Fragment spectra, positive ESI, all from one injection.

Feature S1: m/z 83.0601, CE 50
(42.034 100) [C2H4N+ (C2H3N lost)]
(83.060 29) [C4H7N2+ (precursor)]
(44.772 5)
(50.173 4)
(66.420 3)
Result: The ion is C4H7N2+. This scan alone may not settle the call. Estimated probability 0.97. RT = 1023 s

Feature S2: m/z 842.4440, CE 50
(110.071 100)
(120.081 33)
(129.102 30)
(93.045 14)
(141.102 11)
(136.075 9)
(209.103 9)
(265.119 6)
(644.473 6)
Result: No confident match or formula. The spectrum may be mixed. RT = 1023 s

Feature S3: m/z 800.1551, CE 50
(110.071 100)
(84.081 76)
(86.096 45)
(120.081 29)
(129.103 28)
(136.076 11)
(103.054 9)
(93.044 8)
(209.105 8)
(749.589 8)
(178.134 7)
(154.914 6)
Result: Not annotated. The spectrum may be mixed. RT = 1023 s

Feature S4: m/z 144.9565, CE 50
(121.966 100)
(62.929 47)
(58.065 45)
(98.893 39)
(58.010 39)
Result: Likely inorganic or metal-containing ion. This scan alone may not settle the call. Estimated probability 0.78. RT = 1023 s

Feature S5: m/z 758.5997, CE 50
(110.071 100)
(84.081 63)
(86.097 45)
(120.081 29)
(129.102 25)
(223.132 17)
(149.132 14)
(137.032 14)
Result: Unassigned. The spectrum may be mixed. RT = 1023 s

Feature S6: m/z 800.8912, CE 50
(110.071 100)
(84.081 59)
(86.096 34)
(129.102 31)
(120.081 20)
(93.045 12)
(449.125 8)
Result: No annotation. The spectrum may be mixed. RT = 1023 s

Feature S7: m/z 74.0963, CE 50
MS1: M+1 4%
(74.096 100) [C4H12N+ (precursor)]
(46.065 10) [C2H8N+ (C2H4 lost)]
(56.049 1)
Result: The ion is C4H12N+. Class: Organonitrogen compounds. Possibly formed in the source. Estimated probability 1.00. RT = 1024 s

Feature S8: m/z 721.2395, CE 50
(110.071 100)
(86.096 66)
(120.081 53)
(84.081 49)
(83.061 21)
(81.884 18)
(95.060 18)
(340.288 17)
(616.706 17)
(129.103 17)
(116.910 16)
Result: No annotation. The spectrum may be mixed. RT = 1024 s

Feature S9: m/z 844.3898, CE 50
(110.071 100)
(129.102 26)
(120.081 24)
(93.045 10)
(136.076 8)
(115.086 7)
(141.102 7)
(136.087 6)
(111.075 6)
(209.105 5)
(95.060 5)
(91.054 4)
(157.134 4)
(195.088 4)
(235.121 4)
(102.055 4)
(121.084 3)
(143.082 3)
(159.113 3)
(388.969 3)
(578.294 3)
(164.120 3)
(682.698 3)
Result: Unknown. The spectrum may be mixed. RT = 1024 s

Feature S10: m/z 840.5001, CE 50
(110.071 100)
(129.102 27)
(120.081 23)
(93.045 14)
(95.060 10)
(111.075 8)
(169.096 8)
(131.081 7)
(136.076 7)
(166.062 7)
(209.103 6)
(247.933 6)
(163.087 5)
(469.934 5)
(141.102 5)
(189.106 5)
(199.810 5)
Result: No annotation. The spectrum may be mixed. RT = 1024 s

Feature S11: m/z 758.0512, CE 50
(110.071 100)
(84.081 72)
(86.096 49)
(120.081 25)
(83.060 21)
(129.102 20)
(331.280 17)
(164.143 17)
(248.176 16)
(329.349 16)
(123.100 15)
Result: No annotation. The spectrum may be mixed. RT = 1024 s

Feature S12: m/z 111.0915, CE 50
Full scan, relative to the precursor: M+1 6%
(111.092 100) [C6H11N2+ (precursor)]
(70.065 23) [C4H8N+ (C2H3N lost)]
(100.497 1)
(64.273 1)
Result: The ion is C6H11N2+. This scan alone may not settle the call. Estimated probability 0.97. RT = 1025 s

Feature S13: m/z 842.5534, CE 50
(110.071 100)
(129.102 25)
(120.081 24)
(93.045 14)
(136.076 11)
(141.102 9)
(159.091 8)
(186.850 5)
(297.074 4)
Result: No confident match or formula. The spectrum may be mixed. RT = 1025 s

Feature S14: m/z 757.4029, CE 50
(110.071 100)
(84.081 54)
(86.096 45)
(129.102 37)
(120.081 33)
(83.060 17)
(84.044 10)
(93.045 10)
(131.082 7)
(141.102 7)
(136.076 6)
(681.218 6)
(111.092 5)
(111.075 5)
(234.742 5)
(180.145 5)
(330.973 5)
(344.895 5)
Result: No confident match or formula. The spectrum may be mixed. RT = 1025 s

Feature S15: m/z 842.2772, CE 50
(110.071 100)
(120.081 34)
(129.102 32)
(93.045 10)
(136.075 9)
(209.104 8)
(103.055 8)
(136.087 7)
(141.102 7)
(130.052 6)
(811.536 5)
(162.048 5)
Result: Unknown. The spectrum may be mixed. RT = 1026 s

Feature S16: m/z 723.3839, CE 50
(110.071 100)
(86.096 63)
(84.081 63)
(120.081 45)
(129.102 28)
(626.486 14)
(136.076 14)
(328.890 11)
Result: No annotation. The spectrum may be mixed. RT = 1026 s

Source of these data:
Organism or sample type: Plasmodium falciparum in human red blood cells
MS platform: Thermo Orbitrap Exploris 240
This injection: strain: PfD7-GFP; dose: 41 µM; material: red blood cells; time: 12 h; health: infected; chromatography: HILIC; Atlantis Premier BEH Z-HILIC (100 x 2.1mm, 1.7um)
Dataset: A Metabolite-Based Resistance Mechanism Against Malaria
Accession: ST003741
